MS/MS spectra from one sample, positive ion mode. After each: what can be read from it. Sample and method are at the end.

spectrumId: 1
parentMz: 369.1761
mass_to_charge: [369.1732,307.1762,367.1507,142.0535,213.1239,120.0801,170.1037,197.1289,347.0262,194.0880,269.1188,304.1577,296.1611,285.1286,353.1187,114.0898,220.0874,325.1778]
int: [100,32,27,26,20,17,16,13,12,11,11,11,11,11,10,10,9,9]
Low-mass fragments fit 120.0801 C8H10N+. Commonly read as 120.0801 (phenylalanine immonium), though other structures fit. No confident formula. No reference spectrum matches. Observed at 129 s.

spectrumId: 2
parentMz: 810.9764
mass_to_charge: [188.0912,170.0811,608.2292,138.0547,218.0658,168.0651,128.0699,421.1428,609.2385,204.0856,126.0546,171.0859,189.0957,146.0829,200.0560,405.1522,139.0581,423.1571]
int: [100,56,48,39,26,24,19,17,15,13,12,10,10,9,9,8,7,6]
Low-mass fragments fit 170.0811 C8H12NO3+, 168.0651 C8H10NO3+, 138.0547 C7H8NO2+, 128.0699 C6H10NO2+, 126.0546 C6H8NO2+. No confident formula. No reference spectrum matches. Observed at 132 s.

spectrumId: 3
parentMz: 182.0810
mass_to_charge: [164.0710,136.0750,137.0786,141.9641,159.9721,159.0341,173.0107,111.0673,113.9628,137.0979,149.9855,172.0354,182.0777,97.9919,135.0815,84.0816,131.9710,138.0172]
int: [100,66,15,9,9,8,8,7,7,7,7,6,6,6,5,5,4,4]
Composition C9H12NO3+; not identified further. This scan alone may not settle the call. Observed at 132 s.

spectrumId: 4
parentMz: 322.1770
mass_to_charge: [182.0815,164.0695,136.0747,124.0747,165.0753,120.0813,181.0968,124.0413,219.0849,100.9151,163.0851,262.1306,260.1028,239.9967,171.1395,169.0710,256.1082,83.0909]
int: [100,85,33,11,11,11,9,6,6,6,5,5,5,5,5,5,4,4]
annotation: [null,"C9H10NO2+","C8H10NO+","C7H10NO+",null,null,"C9H13N2O2+",null,null,null,"C9H11N2O+",null,"C13H14N3O3+ (C3H10O lost)",null,null,null,null,null]
Likely formula C16H23N3O4 ([M+H]+, ion C16H24N3O4+). This scan alone may not settle the call. Observed at 129 s.

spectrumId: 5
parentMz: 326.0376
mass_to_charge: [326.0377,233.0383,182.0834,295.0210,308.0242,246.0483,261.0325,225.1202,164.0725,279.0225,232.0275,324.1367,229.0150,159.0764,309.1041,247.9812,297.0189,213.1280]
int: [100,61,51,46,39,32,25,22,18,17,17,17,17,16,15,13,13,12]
Tentative composition C11H12N5O3S2+. Observed at 134 s.

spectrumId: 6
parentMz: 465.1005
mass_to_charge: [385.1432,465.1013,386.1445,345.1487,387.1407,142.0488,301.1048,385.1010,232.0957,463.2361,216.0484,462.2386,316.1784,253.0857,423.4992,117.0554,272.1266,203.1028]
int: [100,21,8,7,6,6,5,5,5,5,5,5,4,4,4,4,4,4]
Neutral losses: SO3 to 385.1432. Low-mass fragments fit 142.0488 C6H8NO3+. No confident formula. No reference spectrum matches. Observed at 138 s.

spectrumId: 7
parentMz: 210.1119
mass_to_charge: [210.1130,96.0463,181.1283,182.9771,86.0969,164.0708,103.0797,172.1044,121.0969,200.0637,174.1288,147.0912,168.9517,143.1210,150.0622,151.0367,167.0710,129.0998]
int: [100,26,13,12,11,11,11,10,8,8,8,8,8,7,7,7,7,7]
Composition C11H16NO3+; not identified further. This scan alone may not settle the call. Observed at 134 s.

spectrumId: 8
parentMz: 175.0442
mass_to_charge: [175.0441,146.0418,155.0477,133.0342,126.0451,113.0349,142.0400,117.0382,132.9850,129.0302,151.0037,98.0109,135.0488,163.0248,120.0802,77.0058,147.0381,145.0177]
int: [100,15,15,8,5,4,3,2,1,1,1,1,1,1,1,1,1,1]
Neutral losses: C2H2O to 133.0342. No confident formula. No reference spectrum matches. Observed at 139 s.

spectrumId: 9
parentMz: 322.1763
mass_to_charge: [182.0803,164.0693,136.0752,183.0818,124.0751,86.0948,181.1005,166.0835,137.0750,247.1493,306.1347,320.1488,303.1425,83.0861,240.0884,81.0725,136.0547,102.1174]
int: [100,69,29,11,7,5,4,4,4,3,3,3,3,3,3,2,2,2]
annotation: ["C9H12NO3+","C9H10NO2+","C8H10NO+",null,"C7H10NO+",null,"C14H13+",null,null,null,null,null,null,null,null,null,null,null]
Tentative composition C16H24N3O4+. Observed at 132 s.

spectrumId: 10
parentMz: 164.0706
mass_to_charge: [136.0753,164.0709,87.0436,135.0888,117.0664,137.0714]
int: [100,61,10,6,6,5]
annotation: ["C8H10NO+ (CO lost)","C9H10NO2+ precursor","C4H7O2+ (C5H3N lost)",null,null,null]
Likely formula C9H9NO2 ([M+H]+, ion C9H10NO2+). Observed at 130 s.
Structure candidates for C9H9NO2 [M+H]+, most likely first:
- 5-hydroxy-2,3-dihydroindole-1-carbaldehyde, O=CN1CCc2cc(O)ccc21 0.14
- 3,4-dihydro-2H-pyrano[3,2-c]pyridine-8-carbaldehyde, O=Cc1cncc2c1OCCC2 0.04
- none of these 0.82

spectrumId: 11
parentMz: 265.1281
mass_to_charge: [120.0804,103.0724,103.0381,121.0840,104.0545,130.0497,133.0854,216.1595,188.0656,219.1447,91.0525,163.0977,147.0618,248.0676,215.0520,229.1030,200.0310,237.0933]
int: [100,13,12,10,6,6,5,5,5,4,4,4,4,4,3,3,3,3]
Low-mass fragments fit 133.0854 C6H13O3+, 130.0497 C5H8NO3+, 120.0804 C8H10N+, 103.0381 C4H7O3+. Commonly read as 120.0804 (phenylalanine immonium), though other structures fit. No confident formula. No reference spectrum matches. Observed at 139 s.

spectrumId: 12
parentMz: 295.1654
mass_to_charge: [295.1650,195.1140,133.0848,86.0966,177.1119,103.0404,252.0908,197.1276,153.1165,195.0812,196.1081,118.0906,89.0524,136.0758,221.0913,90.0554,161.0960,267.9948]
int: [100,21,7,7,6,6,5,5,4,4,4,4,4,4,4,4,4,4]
Composition C15H23N2O4+; not identified further. This scan alone may not settle the call. Observed at 143 s.

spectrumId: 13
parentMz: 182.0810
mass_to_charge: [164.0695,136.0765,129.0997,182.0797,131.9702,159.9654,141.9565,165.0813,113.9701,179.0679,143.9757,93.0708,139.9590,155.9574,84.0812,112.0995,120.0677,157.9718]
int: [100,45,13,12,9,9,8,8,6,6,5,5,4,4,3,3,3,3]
annotation: ["C9H10NO2+ (H2O lost)",null,null,"C9H12NO3+ precursor",null,null,null,null,null,null,null,null,null,null,null,null,null,null]
Likely formula C9H11NO3 ([M+H]+, ion C9H12NO3+). This scan alone may not settle the call. Observed at 130 s.

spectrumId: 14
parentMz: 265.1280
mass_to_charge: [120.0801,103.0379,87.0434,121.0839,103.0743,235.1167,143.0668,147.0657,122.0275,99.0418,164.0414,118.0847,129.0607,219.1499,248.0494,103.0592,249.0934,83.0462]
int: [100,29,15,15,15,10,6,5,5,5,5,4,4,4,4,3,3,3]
Neutral losses: CH2O to 235.1167, C6H10O5 to 103.0743. Low-mass fragments fit 147.0657 C7H7N4+, 120.0801 C8H10N+, 103.0379 C4H7O3+, 87.0434 C4H7O2+. Commonly read as 120.0801 (phenylalanine immonium), though other structures fit. No confident formula. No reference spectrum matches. Observed at 140 s.

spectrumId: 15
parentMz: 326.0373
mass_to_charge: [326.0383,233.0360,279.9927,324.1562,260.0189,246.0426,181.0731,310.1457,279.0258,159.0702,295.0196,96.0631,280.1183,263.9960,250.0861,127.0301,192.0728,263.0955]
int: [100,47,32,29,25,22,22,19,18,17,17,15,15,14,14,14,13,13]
No confident formula. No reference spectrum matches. Observed at 135 s.

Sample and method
Species: Homo sapiens
MS platform: maXis impact HD
Material: stool (fecal swab)
Method: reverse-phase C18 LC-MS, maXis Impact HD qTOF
Extract: 90% ethanol-water
Data set: American Gut Phase 1 - Metabolomics
Accession: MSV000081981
